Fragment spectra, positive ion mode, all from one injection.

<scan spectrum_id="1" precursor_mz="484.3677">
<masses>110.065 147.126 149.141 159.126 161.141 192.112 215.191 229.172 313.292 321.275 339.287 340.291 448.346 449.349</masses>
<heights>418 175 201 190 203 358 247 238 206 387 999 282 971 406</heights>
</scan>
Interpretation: Neutral losses: 2 H2O to 448.346. Fragments with one fitting formula: 161.141 C6H17N4O+, 149.141 C5H17N4O+, 147.126 C5H15N4O+. No confident formula. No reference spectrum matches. It comes off at 6.6 min.

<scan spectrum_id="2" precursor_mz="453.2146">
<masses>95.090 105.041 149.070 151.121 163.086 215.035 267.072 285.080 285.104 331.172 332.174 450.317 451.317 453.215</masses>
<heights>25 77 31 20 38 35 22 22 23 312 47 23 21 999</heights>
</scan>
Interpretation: Tentative formulas, best first: C24H29N4O5+ (score 0.11, explains 80%). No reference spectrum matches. It comes off at 6.7 min.

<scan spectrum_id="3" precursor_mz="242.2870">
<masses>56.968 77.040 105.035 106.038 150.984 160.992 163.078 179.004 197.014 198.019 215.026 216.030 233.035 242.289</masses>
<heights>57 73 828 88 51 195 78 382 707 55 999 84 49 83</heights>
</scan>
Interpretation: Best ion formula, uncertain: C16H36N+. A better scan would help confirm this. Much of the strong signal is not assigned to this ion. It comes off at 6.8 min.

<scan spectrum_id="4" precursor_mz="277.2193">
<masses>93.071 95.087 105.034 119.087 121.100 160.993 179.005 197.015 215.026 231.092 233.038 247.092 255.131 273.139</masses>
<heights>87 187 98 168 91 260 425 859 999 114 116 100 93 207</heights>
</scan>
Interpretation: Best ion formula, uncertain: C18H29O2+. A better scan would help confirm this. Much of the strong signal is not assigned to this ion. It comes off at 6.8 min.

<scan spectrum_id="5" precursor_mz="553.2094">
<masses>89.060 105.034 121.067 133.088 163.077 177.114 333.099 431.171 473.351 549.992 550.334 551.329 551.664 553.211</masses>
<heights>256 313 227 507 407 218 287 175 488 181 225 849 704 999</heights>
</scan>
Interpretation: Best ion formula, uncertain: C28H34NaO10+. A better scan would help confirm this. It comes off at 6.8 min.

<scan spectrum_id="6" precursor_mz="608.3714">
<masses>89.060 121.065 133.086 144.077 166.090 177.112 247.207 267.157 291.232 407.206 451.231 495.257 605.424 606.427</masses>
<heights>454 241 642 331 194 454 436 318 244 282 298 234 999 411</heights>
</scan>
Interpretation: Fragments with one fitting formula: 89.060 C4H9O2+. Commonly read as 89.060 (polyethylene glycol unit), though other structures fit. No confident formula. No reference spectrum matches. It comes off at 6.8 min.

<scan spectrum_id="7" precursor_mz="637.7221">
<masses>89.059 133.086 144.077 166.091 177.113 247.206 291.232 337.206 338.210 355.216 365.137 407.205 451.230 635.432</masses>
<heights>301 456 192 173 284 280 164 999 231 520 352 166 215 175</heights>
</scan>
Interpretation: Fragments with one fitting formula: 89.059 C4H9O2+. Commonly read as 89.059 (polyethylene glycol unit), though other structures fit. No confident formula. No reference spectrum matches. It comes off at 6.8 min.

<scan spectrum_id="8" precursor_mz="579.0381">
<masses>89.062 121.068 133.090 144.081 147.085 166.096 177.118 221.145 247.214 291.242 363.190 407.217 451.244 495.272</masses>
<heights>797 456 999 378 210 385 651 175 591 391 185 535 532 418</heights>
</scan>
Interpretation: Fragments with one fitting formula: 89.062 C4H9O2+. Commonly read as 89.062 (polyethylene glycol unit), though other structures fit. No confident formula. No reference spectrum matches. It comes off at 6.8 min.

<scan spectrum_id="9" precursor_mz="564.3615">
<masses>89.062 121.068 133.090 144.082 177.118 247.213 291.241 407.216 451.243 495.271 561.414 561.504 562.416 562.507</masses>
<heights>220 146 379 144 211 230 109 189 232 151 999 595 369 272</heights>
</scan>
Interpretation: Fragments with one fitting formula: 89.062 C4H9O2+. Commonly read as 89.062 (polyethylene glycol unit), though other structures fit. No confident formula. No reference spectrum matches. It comes off at 6.8 min.

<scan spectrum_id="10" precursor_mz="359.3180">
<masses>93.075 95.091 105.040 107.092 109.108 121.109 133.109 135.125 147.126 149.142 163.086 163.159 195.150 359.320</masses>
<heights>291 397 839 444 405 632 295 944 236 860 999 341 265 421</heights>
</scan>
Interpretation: Fragments with one fitting formula: 149.142 C5H17N4O+, 147.126 C5H15N4O+. No confident formula. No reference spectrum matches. It comes off at 6.9 min.

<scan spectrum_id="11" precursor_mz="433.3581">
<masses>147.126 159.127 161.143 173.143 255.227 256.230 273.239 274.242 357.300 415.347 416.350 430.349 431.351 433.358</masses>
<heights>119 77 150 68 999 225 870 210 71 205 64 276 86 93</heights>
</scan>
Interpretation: Neutral losses: H2O to 415.347. Fragments with one fitting formula: 161.143 C6H17N4O+, 147.126 C5H15N4O+. No confident formula. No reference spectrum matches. It comes off at 7.0 min.

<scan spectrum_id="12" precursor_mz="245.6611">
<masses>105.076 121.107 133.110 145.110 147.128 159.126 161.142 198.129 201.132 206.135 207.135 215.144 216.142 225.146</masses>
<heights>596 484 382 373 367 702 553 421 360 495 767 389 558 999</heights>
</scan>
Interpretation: No confident formula. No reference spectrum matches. It comes off at 7.1 min.

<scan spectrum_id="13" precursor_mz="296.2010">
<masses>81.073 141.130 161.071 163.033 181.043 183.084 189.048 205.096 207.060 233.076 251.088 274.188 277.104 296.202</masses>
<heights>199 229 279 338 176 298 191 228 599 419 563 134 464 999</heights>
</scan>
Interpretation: Fragments with one fitting formula: 141.130 C9H17O+. No confident formula. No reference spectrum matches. It comes off at 7.3 min.

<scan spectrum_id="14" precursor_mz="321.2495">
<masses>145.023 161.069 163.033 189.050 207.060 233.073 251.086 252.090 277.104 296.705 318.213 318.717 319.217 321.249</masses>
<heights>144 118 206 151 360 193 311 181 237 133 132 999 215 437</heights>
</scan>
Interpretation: No confident formula. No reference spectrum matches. It comes off at 7.3 min.

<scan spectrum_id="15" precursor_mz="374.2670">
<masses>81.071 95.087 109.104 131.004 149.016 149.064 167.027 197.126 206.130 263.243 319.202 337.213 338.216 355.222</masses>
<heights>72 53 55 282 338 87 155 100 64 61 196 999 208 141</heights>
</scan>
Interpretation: Fragments with one fitting formula: 109.104 C8H13+, 95.087 C7H11+, 81.071 C6H9+. No confident formula. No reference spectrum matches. It comes off at 7.6 min.

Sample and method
Source: Homo sapiens
Acquired on: impact
Extract: methanol-water (1:1)
Material: feces
Method: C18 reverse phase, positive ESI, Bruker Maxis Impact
Clinical group: type 1 diabetes
Dataset: SEED Grants - - Fecal
Accession: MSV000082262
